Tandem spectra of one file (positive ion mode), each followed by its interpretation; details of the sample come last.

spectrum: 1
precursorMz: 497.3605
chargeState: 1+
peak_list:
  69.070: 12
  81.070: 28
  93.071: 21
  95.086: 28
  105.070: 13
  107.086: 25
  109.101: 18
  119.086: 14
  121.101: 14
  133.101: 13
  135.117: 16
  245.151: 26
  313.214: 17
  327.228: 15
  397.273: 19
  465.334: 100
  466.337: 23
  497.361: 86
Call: Low-mass fragments fit 109.101 C8H13+, 107.086 C8H11+, 95.086 C7H11+, 93.071 C7H9+, 81.070 C6H9+. tR 430 s.

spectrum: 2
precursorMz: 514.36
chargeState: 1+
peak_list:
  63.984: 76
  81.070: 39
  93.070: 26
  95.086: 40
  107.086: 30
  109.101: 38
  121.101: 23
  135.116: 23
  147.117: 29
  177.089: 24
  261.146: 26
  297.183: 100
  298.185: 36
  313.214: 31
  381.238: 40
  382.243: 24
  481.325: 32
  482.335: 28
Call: Ion formula probably C32H49O5+. The selected precursor is its M+1 isotope peak. tR 431 s.

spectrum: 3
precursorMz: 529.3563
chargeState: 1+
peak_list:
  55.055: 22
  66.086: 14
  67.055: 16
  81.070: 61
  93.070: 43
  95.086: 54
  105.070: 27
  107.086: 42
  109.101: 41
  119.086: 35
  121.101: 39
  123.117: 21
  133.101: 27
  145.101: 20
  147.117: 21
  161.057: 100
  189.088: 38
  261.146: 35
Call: Low-mass fragments fit 109.101 C8H13+, 107.086 C8H11+, 95.086 C7H11+, 93.070 C7H9+, 81.070 C6H9+. tR 431 s.

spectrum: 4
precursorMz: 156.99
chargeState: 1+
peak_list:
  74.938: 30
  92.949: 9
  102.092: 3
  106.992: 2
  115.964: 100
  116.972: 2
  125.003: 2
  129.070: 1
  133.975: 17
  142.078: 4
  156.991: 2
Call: Likely inorganic or metal-containing ion. tR 432 s.

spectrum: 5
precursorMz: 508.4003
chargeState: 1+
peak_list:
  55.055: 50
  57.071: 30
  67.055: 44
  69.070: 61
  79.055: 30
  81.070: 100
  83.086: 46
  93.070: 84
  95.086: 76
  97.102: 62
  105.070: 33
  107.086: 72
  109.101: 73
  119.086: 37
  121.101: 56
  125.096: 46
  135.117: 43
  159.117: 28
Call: Low-mass fragments fit 109.101 C8H13+, 107.086 C8H11+, 95.086 C7H11+, 93.070 C7H9+, 81.070 C6H9+. tR 432 s.

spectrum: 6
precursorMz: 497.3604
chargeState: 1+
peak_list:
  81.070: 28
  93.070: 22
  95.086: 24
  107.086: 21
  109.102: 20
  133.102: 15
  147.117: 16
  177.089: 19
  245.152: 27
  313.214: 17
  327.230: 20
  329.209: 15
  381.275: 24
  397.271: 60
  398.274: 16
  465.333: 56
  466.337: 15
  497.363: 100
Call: Low-mass fragments fit 109.102 C8H13+, 107.086 C8H11+, 95.086 C7H11+, 93.070 C7H9+, 81.070 C6H9+. tR 433 s.

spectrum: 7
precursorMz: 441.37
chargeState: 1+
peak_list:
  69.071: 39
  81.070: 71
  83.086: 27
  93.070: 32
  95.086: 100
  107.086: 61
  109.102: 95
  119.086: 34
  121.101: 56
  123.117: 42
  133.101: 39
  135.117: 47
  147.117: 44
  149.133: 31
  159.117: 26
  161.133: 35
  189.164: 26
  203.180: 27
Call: Low-mass fragments fit 123.117 C9H15+, 109.102 C8H13+, 107.086 C8H11+, 95.086 C7H11+, 81.070 C6H9+. tR 433 s.

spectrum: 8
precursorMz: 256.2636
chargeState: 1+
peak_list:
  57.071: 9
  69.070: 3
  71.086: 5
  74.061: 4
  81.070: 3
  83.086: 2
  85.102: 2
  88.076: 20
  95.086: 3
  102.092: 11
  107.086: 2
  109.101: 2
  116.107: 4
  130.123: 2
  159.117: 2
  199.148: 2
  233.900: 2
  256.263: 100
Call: Low-mass fragments fit 116.107 C6H14NO+, 102.092 C5H12NO+, 88.076 C4H10NO+, 74.061 C3H8NO+, 71.086 C5H11+. tR 434 s.

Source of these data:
Species: Euphorbiaceae
Acquired on: Q-Exactive Plus
Preparation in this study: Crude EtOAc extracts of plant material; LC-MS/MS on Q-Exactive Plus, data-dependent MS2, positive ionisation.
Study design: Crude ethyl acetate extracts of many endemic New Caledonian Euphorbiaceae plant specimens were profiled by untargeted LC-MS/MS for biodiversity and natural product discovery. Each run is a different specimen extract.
Extract: ethyl acetate
Setting: New Caledonia
Method: Q-Exactive Plus, ddMS2, positive mode
Material: plant crude extract
Study: New Caledonian Euphorbiaceae part2
